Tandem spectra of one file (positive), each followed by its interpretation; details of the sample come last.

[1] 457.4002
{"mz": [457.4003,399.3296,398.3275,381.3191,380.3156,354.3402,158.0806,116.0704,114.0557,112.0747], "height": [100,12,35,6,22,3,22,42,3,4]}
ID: Losses from the precursor: C3H9N to 398.3275. Candidate ion formulas, none certain: C26H53N2O4+ 0.56. The first would be C26H52N2O4 as [M+H]+. If C26H53N2O4+: assigned ions: 398.3275 C23H44NO4+, 380.3156 C23H42NO3+, 158.0806 C7H12NO3+, 116.0704 C5H10NO2+, 114.0557 C5H8NO2+, 112.0747 C6H10NO+. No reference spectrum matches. Eluted at 6.0 min.

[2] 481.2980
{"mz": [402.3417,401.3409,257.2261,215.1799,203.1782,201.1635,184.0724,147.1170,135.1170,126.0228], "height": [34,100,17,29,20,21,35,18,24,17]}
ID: Losses from the precursor: SO3 to 401.3409. By mass alone: 147.1170 C11H15+, 135.1170 C10H15+. Formula: undetermined. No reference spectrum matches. Eluted at 6.1 min.

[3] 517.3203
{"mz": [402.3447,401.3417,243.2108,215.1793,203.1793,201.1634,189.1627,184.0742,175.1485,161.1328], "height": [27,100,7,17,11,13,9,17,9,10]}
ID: Ion C27H49O7S+, likely [M+H]+ of C27H48O7S; structure open. Eluted at 6.1 min.

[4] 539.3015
{"mz": [537.2955,536.2930,460.3478,459.3451,442.3365,441.3337,423.3285,423.1902,184.0731,104.1059], "height": [12,37,27,100,26,76,5,5,9,5], "ion": ["","","","C27H48NaO4+ loss of SO3","","C27H46NaO3+ loss of H2O4S","","","",""]}
ID: Ion C27H48NaO7S+, likely [M+Na]+ of C27H48O7S; structure open. Likely class: Steroids and steroid derivatives. A better scan would help confirm this. Eluted at 6.1 min.

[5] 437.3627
{"mz": [402.3424,401.3413,243.2102,215.1804,201.1637,189.1638,175.1477,161.1322,135.1170,95.0849], "height": [35,100,24,30,30,23,38,41,31,22], "ion": ["","C27H45O2+ loss of 2 H2O","","","C15H21+","C14H21+","C13H19+","C12H17+","C10H15+","C7H11+"]}
ID: Tentatively CC(CCCC(CO)CO)C1CCC2C3C(O)CC4CC(O)CCC4(C)C3CCC12C or a related isomer (C27H48O4, [M+H]+). Likely class: Steroids and steroid derivatives. Eluted at 6.3 min.
Ranked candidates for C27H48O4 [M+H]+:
  0.26 CC(CCCC(CO)CO)C1CCC2C3C(O)CC4CC(O)CCC4(C)C3CCC12C
  0.74 not listed

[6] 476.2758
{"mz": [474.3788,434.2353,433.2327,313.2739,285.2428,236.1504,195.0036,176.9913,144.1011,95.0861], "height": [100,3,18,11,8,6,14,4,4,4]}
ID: The ion is C21H44NNaO7P+. Much of the strong signal is not assigned to this ion. Eluted at 6.4 min.

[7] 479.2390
{"mz": [479.2380,405.2018,387.1899,339.2916,299.2578,286.2466,285.2424,269.0392,195.0025,176.9922], "height": [80,11,18,7,13,18,89,13,100,52], "ion": ["C20H41NaO9P+ precursor","","C17H33NaO6P+ loss of C3H8O3","","C18H35O3+","","C17H33O3+","C6H15NaO8P+","C3H9NaO6P+","C3H7NaO5P+"]}
ID: Likely the lipid LPG 14:0 (C20H41O9P, [M+Na]+). Eluted at 6.4 min.

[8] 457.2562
{"mz": [286.2462,285.2427,211.2053,173.0207,155.0102,98.9838,95.0852], "height": [22,100,5,5,11,8,3], "ion": ["","C17H33O3+","C14H27O+","C3H10O6P+","C3H8O5P+","H4O4P+",""]}
ID: Tentatively the lipid LPG 14:0 (C20H41O9P, [M+H]+). Eluted at 6.5 min.

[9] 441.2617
{"mz": [266.2841,229.0475,173.0208,156.0140,155.0105,98.9844], "height": [6,5,12,4,100,42], "ion": ["","C6H14O7P+","C3H10O6P+","","C3H8O5P+","H4O4P+"]}
ID: Tentatively the lipid LPG O-14:1 (C20H41O8P, [M+H]+). Eluted at 6.6 min.

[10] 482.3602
{"mz": [482.3621,394.1820,393.1771,312.2621,311.2569,198.9737,184.0728,124.9998,104.1069,86.0957], "height": [47,9,43,9,49,62,89,27,100,17], "ion": ["C24H53NO6P+ precursor","","","","","","C5H15NO4P+","C2H6O4P+","C5H14NO+","C5H12N+"]}
ID: Likely the lipid LPC O-16:0 (C24H52NO6P, [M+H]+). Eluted at 6.7 min.

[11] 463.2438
{"mz": [463.2429,445.2309,389.2065,371.1965,311.2572,252.0330,251.0295,195.0023,176.9921,155.0106], "height": [96,7,11,31,7,10,100,51,96,6], "ion": ["C20H41NaO8P+ precursor","C20H39NaO7P+ loss of H2O","C17H35NaO6P+ loss of C3H6O2","","C19H35O3+","","C6H13NaO7P+","C3H9NaO6P+","C3H7NaO5P+",""]}
ID: Tentatively the lipid LPG O-14:1 (C20H41O8P, [M+Na]+). Eluted at 6.7 min.

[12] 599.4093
{"mz": [585.4269,221.1524,207.1375,189.1268,173.1309,171.1163,165.0894,157.1008,151.0756,145.1022], "height": [46,100,51,38,36,35,48,35,46,39], "ion": ["","","C13H19O2+","C13H17O+","","C13H15+","","C12H13+","C9H11O2+",""]}
ID: Tentative composition C40H55O4+. Likely class: Prenol lipids. Eluted at 6.8 min.

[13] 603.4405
{"mz": [603.4412,585.4280,221.1534,207.1386,189.1280,173.1325,165.0910,159.1167,151.0748,121.1013], "height": [100,19,50,18,14,16,19,15,38,15], "ion": ["C40H59O4+ precursor","C40H57O3+ loss of H2O","C14H21O2+","C13H19O2+","C13H17O+","C13H17+","C10H13O2+","C12H15+","C9H11O2+","C9H13+"]}
ID: Tentative composition C40H59O4+. Likely class: Prenol lipids. Eluted at 6.8 min.

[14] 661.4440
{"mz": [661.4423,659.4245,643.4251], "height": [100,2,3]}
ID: Tentative composition C40H62NaO6+. A better scan would help confirm this. Eluted at 6.9 min.

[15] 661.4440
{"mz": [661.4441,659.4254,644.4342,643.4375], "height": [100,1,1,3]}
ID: Tentative composition C40H62NaO6+. A better scan would help confirm this. Eluted at 7.0 min.

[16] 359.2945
{"mz": [359.2936,189.1628,163.1491,149.1326,135.1164,121.1019,109.1015,107.0856,95.0851,81.0702], "height": [24,28,41,68,100,60,37,39,59,21], "ion": ["C24H39O2+ precursor","C14H21+","","C11H17+","C10H15+","C9H13+","C8H13+","C8H11+","C7H11+","C6H9+"]}
ID: Tentatively Lithocholic acid, CC(CCC(=O)O)C1CCC2C3CCC4CC(O)CCC4(C)C3CCC12C (C24H40O3, [M+H-H2O]+). Likely class: Steroids and steroid derivatives. Eluted at 7.1 min.
Ranked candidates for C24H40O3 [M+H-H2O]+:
  0.59 Lithocholic acid, CC(CCC(=O)O)C1CCC2C3CCC4CC(O)CCC4(C)C3CCC12C
  0.04 CC(CCC(=O)O)C1CCC2C3CCC4CCCC(O)C4(C)C3CCC12C
  0.03 7alpha-Hydroxy-5beta-cholan-24-oic Acid, CC(CCC(=O)O)C1CCC2C3C(O)CC4CCCCC4(C)C3CCC12C
  0.34 not listed

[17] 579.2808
{"mz": [579.2786,501.3042,395.2795,355.2720,354.2686,353.2656,341.0500,249.0047,230.9925], "height": [13,7,4,4,20,100,7,5,8], "ion": ["C25H48NaO11S+ precursor","C24H46NaO9+ loss of CH2O2S","C23H39O5+","","","C19H38NaO4+","C9H18NaO10S+","C6H10NaO7S+",""]}
ID: Likely the lipid SQMG 16:0 (C25H48O11S, [M+Na]+). Eluted at 7.2 min.

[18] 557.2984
{"mz": [314.2766,313.2741,257.2499,240.2409,239.2366,123.1162,109.1019,97.1020,95.0844,85.1008], "height": [17,100,11,9,46,6,9,9,9,8], "ion": ["","C19H37O3+","","","C16H31O+","C9H15+","C8H13+","C7H13+","","C6H13+"]}
ID: Tentatively the lipid SQMG 16:0 (C25H48O11S, [M+H]+). This ion alone may not settle the call. Eluted at 7.2 min.

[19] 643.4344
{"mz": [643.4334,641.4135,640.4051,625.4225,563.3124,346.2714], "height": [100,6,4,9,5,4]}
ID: The ion is C40H60NaO5+. A better scan would help confirm this. Eluted at 7.2 min.

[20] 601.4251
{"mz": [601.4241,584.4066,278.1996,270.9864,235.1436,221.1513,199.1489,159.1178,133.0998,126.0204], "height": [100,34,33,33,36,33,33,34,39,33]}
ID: Tentative composition C40H57O4+. Eluted at 7.3 min.

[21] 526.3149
{"mz": [437.2050,354.3010,342.3095,341.3054,198.9749,184.0736,173.0205,155.0096,98.9843,88.0388], "height": [23,8,27,100,14,20,10,13,6,8], "ion": ["","C21H40NO3+","","C21H41O3+","","C5H15NO4P+","C3H10O6P+","C3H8O5P+","H4O4P+","C3H6NO2+"]}
ID: Tentatively the lipid LPS 18:0 (C24H48NO9P, [M+H]+). Eluted at 7.3 min.

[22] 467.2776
{"mz": [314.2754,313.2751,312.3280,295.3154,294.3157,239.2397,155.0103,98.9836,95.0851,81.0698], "height": [20,73,5,6,30,9,100,24,6,8], "ion": ["","","","","","","C3H8O5P+","H4O4P+","C7H11+","C6H9+"]}
ID: Likely the lipid LPG 16:0 (C22H45O9P, [M+H-H2O]+). Eluted at 7.3 min.

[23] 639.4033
{"mz": [639.4028,622.3936,621.3902,603.3865,547.3351,486.3060,485.3040,468.2962,467.2898,313.2728], "height": [100,5,8,3,6,5,16,2,3,2], "ion": ["C40H56NaO5+ precursor","","C40H54NaO4+ loss of H2O","","","","","","C31H40NaO2+","C19H37O3+"]}
ID: Ion C40H56NaO5+, likely [M+Na]+ of C40H56O5; structure open. Likely class: Prenol lipids. A better scan would help confirm this. Eluted at 7.4 min.
Ranked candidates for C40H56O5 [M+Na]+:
  0.13 Fucoxanthinol, CC(C=C=C1C(C)(C)CC(O)CC1(C)O)=CC=CC(C)=CC=CC=C(C)C=CC=C(C)C(=O)CC12OC1(C)CC(O)CC2(C)C
  0.03 Allenicmytiloxanthin, CC(C=C=C1C(C)(C)CC(O)CC1(C)O)=CC=CC(C)=CC=CC=C(C)C=CC=C(C)C(O)=CC(=O)C1(C)CC(O)CC1(C)C
  0.84 not listed

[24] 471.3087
{"mz": [229.0488,173.0199,155.0110,116.9977,98.9838], "height": [5,24,100,4,83], "ion": ["","C3H10O6P+","C3H8O5P+","","H4O4P+"]}
ID: Tentatively the lipid LPG O-16:0 (C22H47O8P, [M+H]+). Eluted at 7.6 min.

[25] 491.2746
{"mz": [491.2722,473.2633,400.2270,399.2245,339.2920,252.0318,251.0289,195.0024,176.9927,120.9679], "height": [95,6,7,23,9,8,100,55,99,7], "ion": ["C22H45NaO8P+ precursor","C22H43NaO7P+ loss of H2O","","","","","C6H13NaO7P+","C3H9NaO6P+","C3H7NaO5P+","C2H2O4P+"]}
ID: Tentatively the lipid LPG O-16:1 (C22H45O8P, [M+Na]+). Eluted at 7.7 min.

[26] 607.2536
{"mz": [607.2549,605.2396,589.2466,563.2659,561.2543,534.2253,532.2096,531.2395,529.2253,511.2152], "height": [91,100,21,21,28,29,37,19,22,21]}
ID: Ion C35H35N4O6+, likely [M+H]+ of C35H34N4O6; structure open. Eluted at 7.8 min.

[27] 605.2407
{"mz": [605.2391,587.2310,561.2527,534.2244,533.2152,532.2117,531.2379,529.2257,501.2264,488.2198], "height": [100,22,30,23,20,43,22,33,19,19], "ion": ["C35H33N4O6+ precursor","","","C32H30N4O4+•","","C34H30NO5+ loss of CH3N3O","C33H31N4O3+ loss of C2H2O3","","",""]}
ID: Ion C35H33N4O6+, likely [M+H]+ of C35H32N4O6; structure open. Likely class: Tetrapyrroles and derivatives. Eluted at 7.8 min.
Ranked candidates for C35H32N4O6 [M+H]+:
  0.16 C=Cc1c(C)c2cc3nc(c4c5[nH]c(cc6nc(cc1[nH]2)C(C)=C6CC)c(C)c5C(=O)C4(O)C(=O)OC)C(C=CC(=O)O)=C3C
  0.08 C=CC1=C(C)C2=CC3=NC(=CC4=NC(=CC5=NC(=CC1=N2)C(C)=C5CCC(=O)O)C(CCC(=O)O)=C4C)C(C)=C3C=CC(=O)O (in silico)
  0.76 not listed

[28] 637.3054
{"mz": [637.3055,582.2465,581.2428,526.1837,525.1805,469.1180,393.0868,337.0237,239.0468,147.1165], "height": [30,34,100,10,43,8,42,40,6,9], "ion": ["C33H51O8P2+ precursor","","C29H43O8P2+ loss of C4H8","","C25H35O8P2+","C21H27O8P2+","C15H23O8P2+","C11H15O8P2+","C11H12O4P+","C11H15+"]}
ID: Tentative composition C33H51O8P2+. Eluted at 8.3 min.
Ranked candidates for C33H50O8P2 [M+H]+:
  0.47 CC(C)(C)c1ccc(OP2(=O)OCC3(CO2)COP(=O)(Oc2ccc(C(C)(C)C)cc2C(C)(C)C)OC3)c(C(C)(C)C)c1
  0.53 not listed

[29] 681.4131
{"mz": [681.4124,663.4008,622.3931,621.3903,604.3862,603.3816,528.3179,527.3132,467.2939,449.2813], "height": [100,5,4,10,5,14,3,14,4,4], "ion": ["C42H58NaO6+ precursor","C42H56NaO5+ loss of H2O","","C40H54NaO4+ loss of C2H4O2","","","","","C33H39O2+","C31H38NaO+"]}
ID: Likely Fucoxanthin, CC(=O)OC1CC(C)(C)C(=C=CC(C)=CC=CC(C)=CC=CC=C(C)C=CC=C(C)C(=O)CC23OC2(C)CC(O)CC3(C)C)C(C)(O)C1 (C42H58O6, [M+Na]+). Likely class: Prenol lipids. Eluted at 8.4 min.
Ranked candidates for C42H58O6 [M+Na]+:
  0.79 Fucoxanthin, CC(=O)OC1CC(C)(C)C(=C=CC(C)=CC=CC(C)=CC=CC=C(C)C=CC=C(C)C(=O)CC23OC2(C)CC(O)CC3(C)C)C(C)(O)C1
  0.03 CC(=O)OC1CC(C)(C)C2(C=CC(C)=CC=CC(C)=CC=CC=C(C)C=CC=C(C)C(=O)CC34OC3(C)CC(O)CC4(C)C)OC2(C)C1
  0.18 not listed

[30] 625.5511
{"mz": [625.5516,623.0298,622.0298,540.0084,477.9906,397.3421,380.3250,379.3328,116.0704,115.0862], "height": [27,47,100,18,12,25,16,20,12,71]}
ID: The ion is C37H73N2O5+. Much of the strong signal is not assigned to this ion. Eluted at 8.6 min.

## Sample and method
Organism: Kyphosus
MS platform: maXis
Preparation in this study: Digesta homogenized in 50% MeOH/H2O (1:20 w/v), extracted at 4 C, dried, reconstituted with sulfadimethoxine internal standard. Kinetex polar C18 column, water/acetonitrile with 0.1% formic acid, Bruker maXis HD qToF, ESI positive, DDA.
Sample: material: gut digesta; method: polar C18, ESI positive, DDA, maXis HD; extract: 50% MeOH/H2O; gut section: hindgut 3
Dataset: Fishgut Samples from Kona June 2019
Accession: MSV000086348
